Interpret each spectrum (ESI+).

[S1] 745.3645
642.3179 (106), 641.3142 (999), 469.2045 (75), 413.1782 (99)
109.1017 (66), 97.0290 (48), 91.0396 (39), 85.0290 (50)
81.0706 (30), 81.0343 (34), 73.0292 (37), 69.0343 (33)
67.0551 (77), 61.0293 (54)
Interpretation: Low-mass fragments fit 109.1017 C8H13+. CE 27.5.

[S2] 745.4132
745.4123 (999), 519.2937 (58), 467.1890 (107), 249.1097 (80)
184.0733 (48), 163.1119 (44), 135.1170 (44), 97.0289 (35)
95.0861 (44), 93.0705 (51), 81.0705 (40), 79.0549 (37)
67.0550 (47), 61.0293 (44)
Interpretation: Low-mass fragments fit 163.1119 C11H15O+, 135.1170 C10H15+, 97.0289 C5H5O2+, 95.0861 C7H11+, 93.0705 C7H9+. CE 27.5.

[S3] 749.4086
749.4079 (999) [precursor], 551.2833 (47) [C27H44NaO10+], 439.1944 (100) [C20H32NaO9+], 135.1171 (43) [C10H15+]
107.0861 (32) [C8H11+], 97.0291 (38) [C5H5O2+], 93.0705 (49) [C7H9+], 91.0548 (35) [C7H7+]
85.0291 (41) [C4H5O2+], 81.0707 (55) [C6H9+], 79.0550 (42) [C6H7+], 73.0292 (34) [C3H5O2+]
67.0551 (55) [C5H7+], 61.0293 (48) [C2H5O2+]
Interpretation: Ion formula probably C38H62NaO13+. (p = 0.63). CE 27.5.

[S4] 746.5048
549.4153 (815) [C33H57O6+], 491.3734 (874) [C30H51O5+], 337.2733 (217) [C21H37O3+], 287.1853 (277) [C15H27O5+]
109.1016 (692) [C8H13+], 95.0862 (419) [C7H11+], 93.0704 (264) [C7H9+], 91.0548 (177) [C7H7+]
81.0707 (513) [C6H9+], 79.0548 (214) [C6H7+], 71.0501 (236) [C4H7O+], 69.0708 (230) [C5H9+]
67.0551 (999) [C5H7+], 55.0551 (175) [C4H7+]
Interpretation: Ion formula probably C39H72NO12+. (p = 0.57). CE 27.5.

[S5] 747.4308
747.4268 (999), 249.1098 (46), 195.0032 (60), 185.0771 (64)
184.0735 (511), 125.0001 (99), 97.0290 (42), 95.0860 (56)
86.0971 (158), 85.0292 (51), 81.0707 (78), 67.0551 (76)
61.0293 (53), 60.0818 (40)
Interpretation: Low-mass fragments fit 97.0290 C5H5O2+, 95.0860 C7H11+. CE 27.5.

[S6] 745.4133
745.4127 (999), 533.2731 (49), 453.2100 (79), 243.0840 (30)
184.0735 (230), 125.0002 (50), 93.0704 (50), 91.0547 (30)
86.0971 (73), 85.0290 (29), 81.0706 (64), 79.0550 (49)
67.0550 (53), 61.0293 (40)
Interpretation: Low-mass fragments fit 93.0704 C7H9+, 91.0547 C7H7+, 85.0290 C4H5O2+. CE 27.5.

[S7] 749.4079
749.4077 (999) [precursor], 551.2820 (53) [C27H44NaO10+], 439.1941 (95) [C20H32NaO9+], 333.2026 (33)
135.1169 (40) [C10H15+], 107.0859 (35) [C8H11+], 97.0290 (31) [C5H5O2+], 93.0705 (49) [C7H9+]
91.0548 (33) [C7H7+], 85.0291 (43) [C4H5O2+], 81.0706 (42) [C6H9+], 79.0551 (33) [C6H7+]
67.0551 (62) [C5H7+], 61.0293 (43) [C2H5O2+]
Interpretation: Ion formula probably C38H62NaO13+. (p = 0.63). CE 27.5.

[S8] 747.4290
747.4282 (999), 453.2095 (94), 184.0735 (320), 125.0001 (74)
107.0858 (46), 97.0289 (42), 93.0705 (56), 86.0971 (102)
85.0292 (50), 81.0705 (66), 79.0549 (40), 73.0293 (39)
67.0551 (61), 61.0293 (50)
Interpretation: Low-mass fragments fit 107.0858 C8H11+, 97.0289 C5H5O2+, 93.0705 C7H9+, 86.0971 C5H12N+. CE 27.5.

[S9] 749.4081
749.4077 (999) [precursor], 551.2833 (44) [C27H44NaO10+], 439.1938 (111) [C20H32NaO9+], 333.2047 (27) [C18H30NaO4+]
243.0842 (29) [C9H16NaO6+], 135.1170 (54) [C10H15+], 97.0290 (32) [C5H5O2+], 93.0706 (40) [C7H9+]
85.0293 (35) [C4H5O2+], 81.0707 (50) [C6H9+], 79.0550 (41) [C6H7+], 69.0707 (25) [C5H9+]
67.0550 (55) [C5H7+], 61.0293 (39) [C2H5O2+]
Interpretation: Ion formula probably C38H62NaO13+. (p = 0.63). CE 27.5.

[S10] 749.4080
749.4078 (999) [precursor], 551.2820 (57) [C27H44NaO10+], 439.1942 (94) [C20H32NaO9+], 135.1171 (48) [C10H15+]
107.0861 (35) [C8H11+], 97.0290 (40) [C5H5O2+], 93.0705 (45) [C7H9+], 85.0291 (38) [C4H5O2+]
81.0707 (38) [C6H9+], 79.0549 (47) [C6H7+], 73.0292 (30) [C3H5O2+], 67.0551 (47) [C5H7+]
61.0293 (42) [C2H5O2+], 55.0551 (30) [C4H7+]
Interpretation: Ion formula probably C38H62NaO13+. (p = 0.63). CE 27.5.

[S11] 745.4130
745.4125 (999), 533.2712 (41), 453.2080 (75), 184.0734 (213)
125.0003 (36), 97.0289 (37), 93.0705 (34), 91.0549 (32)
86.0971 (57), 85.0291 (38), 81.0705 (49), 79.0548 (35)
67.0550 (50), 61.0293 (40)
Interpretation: Low-mass fragments fit 97.0289 C5H5O2+, 93.0705 C7H9+, 79.0548 C6H7+. CE 27.5.

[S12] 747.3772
747.3770 (999) [precursor], 501.2304 (143) [C22H38NaO11+], 487.2150 (86) [C21H36NaO11+], 469.2039 (40) [C21H34NaO10+]
443.1894 (74) [C19H32NaO10+], 283.1516 (43) [C13H24NaO5+], 121.1016 (37) [C9H13+], 97.0291 (37) [C5H5O2+]
93.0704 (35) [C7H9+], 91.0548 (35) [C7H7+], 85.0291 (49) [C4H5O2+], 81.0342 (61) [C5H5O+]
79.0549 (40) [C6H7+], 61.0293 (39) [C2H5O2+]
Interpretation: Likely formula C34H60O16 ([M+Na]+, ion C34H60NaO16+). (p = 0.77). CE 27.5.

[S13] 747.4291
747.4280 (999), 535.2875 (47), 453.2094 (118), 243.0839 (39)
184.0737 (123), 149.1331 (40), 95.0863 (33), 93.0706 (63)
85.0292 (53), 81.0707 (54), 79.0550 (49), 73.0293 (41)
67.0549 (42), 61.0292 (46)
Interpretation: Low-mass fragments fit 149.1331 C11H17+. CE 27.5.

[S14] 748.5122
699.3822 (35), 577.4072 (31), 195.0032 (119), 184.0735 (999) [C5H15NO4P+]
137.0598 (38), 125.0001 (242) [C2H6O4P+], 98.9848 (31), 95.0860 (29)
86.0971 (340) [C5H12N+], 81.0705 (44) [C6H9+], 79.0548 (28), 71.0738 (35)
67.0550 (35), 60.0817 (73) [C3H10N+]
Interpretation: Ion formula probably C39H75NO10P+. CE 27.5.

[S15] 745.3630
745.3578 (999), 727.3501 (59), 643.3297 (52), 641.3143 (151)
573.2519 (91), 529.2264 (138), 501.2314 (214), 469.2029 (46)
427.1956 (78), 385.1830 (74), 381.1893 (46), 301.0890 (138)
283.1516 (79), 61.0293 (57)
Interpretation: No confident match or formula. CE 27.5.

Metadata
Species named by the depositors: Persicaria chinensis
Mass spectrometer: Q Exactive
Data set: Reference metabolome of Persicaria chinensis, several tissues, redundant spectra removed
